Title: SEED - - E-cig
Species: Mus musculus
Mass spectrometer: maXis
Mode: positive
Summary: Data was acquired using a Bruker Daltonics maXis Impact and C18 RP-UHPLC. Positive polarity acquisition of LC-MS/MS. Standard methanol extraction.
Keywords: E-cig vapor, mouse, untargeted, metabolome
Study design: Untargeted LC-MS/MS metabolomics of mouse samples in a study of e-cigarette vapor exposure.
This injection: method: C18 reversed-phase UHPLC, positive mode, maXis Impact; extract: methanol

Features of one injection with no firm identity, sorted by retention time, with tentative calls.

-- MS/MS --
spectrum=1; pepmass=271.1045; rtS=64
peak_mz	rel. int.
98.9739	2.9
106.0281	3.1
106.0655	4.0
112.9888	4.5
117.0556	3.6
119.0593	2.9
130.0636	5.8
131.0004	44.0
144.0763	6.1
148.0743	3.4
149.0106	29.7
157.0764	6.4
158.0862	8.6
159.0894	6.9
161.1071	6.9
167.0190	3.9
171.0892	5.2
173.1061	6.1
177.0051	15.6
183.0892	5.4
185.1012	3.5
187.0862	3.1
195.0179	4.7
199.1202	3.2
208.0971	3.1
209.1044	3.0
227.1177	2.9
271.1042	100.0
Tentative composition C13H16N2NaO3+. This ion alone may not settle the call.

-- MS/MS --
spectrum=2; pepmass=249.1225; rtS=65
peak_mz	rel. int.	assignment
78.0335	10.3	C5H4N+
106.0278	85.1	C6H4NO+
107.0311	5.3
111.0306	4.2
124.0383	12.8	C6H6NO2+
126.0907	3.4
130.0641	4.7
131.0477	5.4	C9H7O+
134.0588	7.2	C8H8NO+
135.0662	6.8
136.0739	3.0
148.0745	100.0	C9H10NO+
149.0780	8.7
160.0746	3.4
161.1063	6.6
172.0748	3.4
188.0695	3.9
190.0854	3.1
203.1166	5.7	C12H15N2O+ loss of CH2O2
218.0802	4.9	C12H12NO3+ loss of CH5N
231.1114	8.1	C13H15N2O2+ loss of H2O
249.1225	10.1	C13H17N2O3+ (precursor)
Likely formula C13H16N2O3 ([M+H]+, ion C13H17N2O3+). Confidence 0.73.

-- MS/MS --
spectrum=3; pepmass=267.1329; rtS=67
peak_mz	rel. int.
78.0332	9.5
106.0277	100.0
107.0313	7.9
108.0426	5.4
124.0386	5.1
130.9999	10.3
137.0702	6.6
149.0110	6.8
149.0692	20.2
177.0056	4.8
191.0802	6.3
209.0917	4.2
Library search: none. Tentative formulas, best first: C13H19N2O4+ (55% of fragment height). Low-mass fragments fit 137.0702 C7H9N2O+, 124.0386 C6H6NO2+, 78.0332 C5H4N+.

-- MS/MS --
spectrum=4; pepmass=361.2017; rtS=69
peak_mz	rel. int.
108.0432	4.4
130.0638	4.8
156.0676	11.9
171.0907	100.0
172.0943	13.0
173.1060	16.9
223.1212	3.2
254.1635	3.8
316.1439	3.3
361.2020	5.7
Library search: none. No formula scored well.

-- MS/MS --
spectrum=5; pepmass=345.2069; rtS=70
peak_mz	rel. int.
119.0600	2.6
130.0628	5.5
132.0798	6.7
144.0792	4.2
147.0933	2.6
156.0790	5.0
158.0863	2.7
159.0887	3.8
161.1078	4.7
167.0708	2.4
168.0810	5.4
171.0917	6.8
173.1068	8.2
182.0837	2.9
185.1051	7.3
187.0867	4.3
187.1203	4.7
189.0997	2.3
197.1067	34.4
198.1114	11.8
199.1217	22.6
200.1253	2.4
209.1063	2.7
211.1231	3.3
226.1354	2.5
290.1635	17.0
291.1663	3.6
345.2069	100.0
Likely calcium adduct ion: CaC18H31N3O+. Confidence 0.51.

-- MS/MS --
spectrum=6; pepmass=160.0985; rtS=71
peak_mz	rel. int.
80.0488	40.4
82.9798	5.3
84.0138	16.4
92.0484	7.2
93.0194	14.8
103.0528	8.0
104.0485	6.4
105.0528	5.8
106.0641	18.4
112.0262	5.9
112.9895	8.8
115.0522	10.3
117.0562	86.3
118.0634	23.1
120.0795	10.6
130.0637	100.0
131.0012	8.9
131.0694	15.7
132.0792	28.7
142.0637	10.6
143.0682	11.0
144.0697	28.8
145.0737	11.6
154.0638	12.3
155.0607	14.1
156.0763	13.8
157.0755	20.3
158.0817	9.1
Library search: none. No formula scored well. Low-mass fragments fit 120.0795 C8H10N+, 106.0641 C7H8N+, 104.0485 C7H6N+, 103.0528 C8H7+, 92.0484 C6H6N+.

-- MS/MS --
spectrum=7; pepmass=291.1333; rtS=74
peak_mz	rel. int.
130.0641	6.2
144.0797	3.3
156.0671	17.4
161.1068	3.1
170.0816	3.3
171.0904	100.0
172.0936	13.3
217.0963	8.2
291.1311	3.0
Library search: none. Tentative formulas, best first: C15H19N2O4+ (69% of fragment height).

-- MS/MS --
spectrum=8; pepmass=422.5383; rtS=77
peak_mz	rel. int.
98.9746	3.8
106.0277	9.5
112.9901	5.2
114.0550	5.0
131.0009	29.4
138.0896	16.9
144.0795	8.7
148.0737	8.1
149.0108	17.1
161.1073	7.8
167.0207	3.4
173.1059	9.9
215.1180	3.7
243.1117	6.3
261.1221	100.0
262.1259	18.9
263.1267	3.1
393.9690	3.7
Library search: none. No formula scored well.

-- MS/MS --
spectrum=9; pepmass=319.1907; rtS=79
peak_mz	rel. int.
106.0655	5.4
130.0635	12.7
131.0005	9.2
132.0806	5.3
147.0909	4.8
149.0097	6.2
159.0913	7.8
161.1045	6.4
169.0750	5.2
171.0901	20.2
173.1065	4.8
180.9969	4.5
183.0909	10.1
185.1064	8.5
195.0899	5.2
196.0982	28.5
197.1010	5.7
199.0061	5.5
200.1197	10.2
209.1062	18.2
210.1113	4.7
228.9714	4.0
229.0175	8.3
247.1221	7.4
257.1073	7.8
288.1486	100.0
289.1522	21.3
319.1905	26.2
Likely calcium adduct ion: CaC16H29N3O+. Confidence 0.51.

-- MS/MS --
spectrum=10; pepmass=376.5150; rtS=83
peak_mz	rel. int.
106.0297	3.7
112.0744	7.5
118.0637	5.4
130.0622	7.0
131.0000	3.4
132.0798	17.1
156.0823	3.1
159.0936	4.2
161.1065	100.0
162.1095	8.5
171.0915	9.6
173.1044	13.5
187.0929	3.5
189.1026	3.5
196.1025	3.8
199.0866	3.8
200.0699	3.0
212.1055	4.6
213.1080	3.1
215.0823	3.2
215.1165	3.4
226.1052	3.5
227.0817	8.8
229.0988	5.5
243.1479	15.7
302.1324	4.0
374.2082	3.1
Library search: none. No formula scored well. Low-mass fragments fit 118.0637 C8H8N+.

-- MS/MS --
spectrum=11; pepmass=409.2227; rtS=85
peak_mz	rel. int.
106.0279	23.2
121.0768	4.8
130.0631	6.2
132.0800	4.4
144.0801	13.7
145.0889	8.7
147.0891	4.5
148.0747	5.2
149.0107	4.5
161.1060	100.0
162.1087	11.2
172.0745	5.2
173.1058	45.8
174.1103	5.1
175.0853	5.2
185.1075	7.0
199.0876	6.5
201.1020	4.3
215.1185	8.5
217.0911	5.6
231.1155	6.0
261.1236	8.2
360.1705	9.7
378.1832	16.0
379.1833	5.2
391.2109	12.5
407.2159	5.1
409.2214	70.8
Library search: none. No formula scored well. Neutral losses: H2O to 391.2109.

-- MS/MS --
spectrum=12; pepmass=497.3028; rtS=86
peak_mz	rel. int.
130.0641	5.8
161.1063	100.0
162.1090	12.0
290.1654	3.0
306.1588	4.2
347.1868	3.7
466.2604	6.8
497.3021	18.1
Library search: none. No formula scored well.

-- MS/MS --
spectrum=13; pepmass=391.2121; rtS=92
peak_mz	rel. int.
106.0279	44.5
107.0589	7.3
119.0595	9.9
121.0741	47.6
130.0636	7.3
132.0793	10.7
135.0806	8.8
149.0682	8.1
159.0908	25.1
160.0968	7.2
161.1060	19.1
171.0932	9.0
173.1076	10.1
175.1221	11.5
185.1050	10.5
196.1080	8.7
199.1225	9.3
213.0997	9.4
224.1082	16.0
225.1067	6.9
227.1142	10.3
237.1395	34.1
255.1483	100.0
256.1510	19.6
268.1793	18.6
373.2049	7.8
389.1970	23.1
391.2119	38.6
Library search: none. No formula scored well. Low-mass fragments fit 119.0595 C7H7N2+, 107.0589 C6H7N2+.

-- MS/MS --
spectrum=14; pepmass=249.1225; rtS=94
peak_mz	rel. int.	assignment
78.0331	5.2	C5H4N+
106.0279	62.3	C6H4NO+
107.0311	3.1
111.0294	3.5
118.0650	7.5	C8H8N+
124.0378	4.1	C6H6NO2+
130.0635	17.7
131.0473	7.0	C9H7O+
131.0661	3.8
132.0780	3.8
134.0582	8.5	C8H8NO+
135.0653	3.9
136.0740	3.2
144.0773	3.7
146.0595	9.1	C9H8NO+
148.0744	100.0	C9H10NO+
149.0760	7.9
161.1064	21.6
189.1005	3.5
203.1161	7.2	C12H15N2O+ loss of CH2O2
218.0824	3.9
231.1113	6.9	C13H15N2O2+ loss of H2O
249.1220	12.2	C13H17N2O3+ (precursor)
Likely formula C13H16N2O3 ([M+H]+, ion C13H17N2O3+). Confidence 0.72.

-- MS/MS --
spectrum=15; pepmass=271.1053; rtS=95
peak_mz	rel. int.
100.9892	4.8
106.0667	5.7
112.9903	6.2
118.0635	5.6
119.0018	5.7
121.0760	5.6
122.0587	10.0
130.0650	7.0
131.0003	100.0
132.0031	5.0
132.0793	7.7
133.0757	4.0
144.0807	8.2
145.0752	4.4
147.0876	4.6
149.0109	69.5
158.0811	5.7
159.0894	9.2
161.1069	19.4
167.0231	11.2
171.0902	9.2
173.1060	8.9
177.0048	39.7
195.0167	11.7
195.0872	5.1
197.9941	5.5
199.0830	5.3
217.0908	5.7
Reads as metal adduct ion. Confidence 0.56.

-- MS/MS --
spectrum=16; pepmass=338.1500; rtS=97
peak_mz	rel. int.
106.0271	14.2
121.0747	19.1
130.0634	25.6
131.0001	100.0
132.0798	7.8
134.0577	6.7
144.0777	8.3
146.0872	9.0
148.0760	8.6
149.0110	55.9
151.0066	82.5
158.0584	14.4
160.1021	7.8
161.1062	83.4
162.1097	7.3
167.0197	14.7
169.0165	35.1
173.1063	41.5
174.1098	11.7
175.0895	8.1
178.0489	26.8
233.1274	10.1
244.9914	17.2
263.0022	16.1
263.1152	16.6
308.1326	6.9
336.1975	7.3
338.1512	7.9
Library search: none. No formula scored well. Low-mass fragments fit 121.0747 C7H9N2+.

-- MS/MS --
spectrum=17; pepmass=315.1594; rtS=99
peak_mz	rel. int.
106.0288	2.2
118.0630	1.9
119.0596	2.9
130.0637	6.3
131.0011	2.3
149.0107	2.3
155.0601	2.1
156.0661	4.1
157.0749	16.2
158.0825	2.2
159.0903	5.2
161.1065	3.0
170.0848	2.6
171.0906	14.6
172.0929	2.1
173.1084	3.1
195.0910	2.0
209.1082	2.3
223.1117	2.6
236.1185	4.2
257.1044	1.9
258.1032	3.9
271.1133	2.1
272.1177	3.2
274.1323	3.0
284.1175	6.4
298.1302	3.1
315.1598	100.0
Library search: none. Tentative formulas, best first: C19H24ClN2+ (75% of fragment height). Neutral losses: CH5N to 284.1175. Low-mass fragments fit 157.0749 C10H9N2+.

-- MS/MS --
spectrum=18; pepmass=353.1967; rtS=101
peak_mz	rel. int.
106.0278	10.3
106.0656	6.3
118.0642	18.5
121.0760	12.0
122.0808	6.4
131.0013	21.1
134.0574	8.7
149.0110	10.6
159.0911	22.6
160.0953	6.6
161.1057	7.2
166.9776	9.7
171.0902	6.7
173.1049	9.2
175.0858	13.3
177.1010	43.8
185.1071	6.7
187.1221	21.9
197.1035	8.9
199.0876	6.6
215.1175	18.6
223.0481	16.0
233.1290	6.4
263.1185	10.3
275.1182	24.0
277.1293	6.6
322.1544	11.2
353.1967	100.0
Likely calcium adduct ion: CaC16H31N3O3+. Confidence 0.53.

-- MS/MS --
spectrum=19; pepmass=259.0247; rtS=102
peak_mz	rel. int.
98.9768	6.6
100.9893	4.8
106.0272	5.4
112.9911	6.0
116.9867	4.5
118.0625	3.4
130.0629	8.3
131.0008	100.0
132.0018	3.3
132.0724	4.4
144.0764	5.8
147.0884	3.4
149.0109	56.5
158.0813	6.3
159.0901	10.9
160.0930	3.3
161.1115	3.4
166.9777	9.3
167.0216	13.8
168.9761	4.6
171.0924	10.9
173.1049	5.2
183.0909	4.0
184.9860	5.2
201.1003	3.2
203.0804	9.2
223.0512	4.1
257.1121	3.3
Reads as metal adduct ion. Confidence 0.82.
